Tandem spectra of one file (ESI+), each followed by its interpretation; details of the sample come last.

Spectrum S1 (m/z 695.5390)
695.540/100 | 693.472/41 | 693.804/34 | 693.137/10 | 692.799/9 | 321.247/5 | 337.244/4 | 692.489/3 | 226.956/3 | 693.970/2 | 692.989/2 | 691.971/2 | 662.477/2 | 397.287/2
Reads as inorganic or metal-containing ion. This scan alone may not settle the call. (p = 0.72). Eluted at 574 s.

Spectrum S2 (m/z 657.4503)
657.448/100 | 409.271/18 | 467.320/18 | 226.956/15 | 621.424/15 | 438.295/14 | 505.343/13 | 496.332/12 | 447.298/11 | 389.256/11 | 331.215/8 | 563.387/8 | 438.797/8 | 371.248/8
Tentative composition C34H66NaO10+. The call may need more than this one scan. Eluted at 669 s.

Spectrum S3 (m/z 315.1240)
149.060/100 C9H9O2+ | 105.034/36 C7H5O+ | 192.912/11 | 210.921/10 | 174.902/9 | 150.065/7 | 248.903/6 | 84.959/5 | 266.913/5 | 220.907/4 | 158.929/3 | 156.890/3 | 250.940/3 | 228.933/3
Likely Diethylene glycol dibenzoate, O=C(OCCOCCOC(=O)c1ccccc1)c1ccccc1 or a close isomer (C18H18O5, [M+H]+). (p = 0.85). Eluted at 748 s.
Structure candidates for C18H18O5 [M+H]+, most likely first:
- Diethylene glycol dibenzoate, O=C(OCCOCCOC(=O)c1ccccc1)c1ccccc1 0.42
- none of these 0.58

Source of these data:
Organism: Homo sapiens
MS platform: impact
Study design: Untargeted LC-MS/MS metabolomics of human urine and stool samples from people with type 1 diabetes and non-diabetic controls, with normal or overweight status. The design supports comparing disease groups and body-weight groups.
Method: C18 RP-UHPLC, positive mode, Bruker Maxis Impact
Material: Urine
Dataset: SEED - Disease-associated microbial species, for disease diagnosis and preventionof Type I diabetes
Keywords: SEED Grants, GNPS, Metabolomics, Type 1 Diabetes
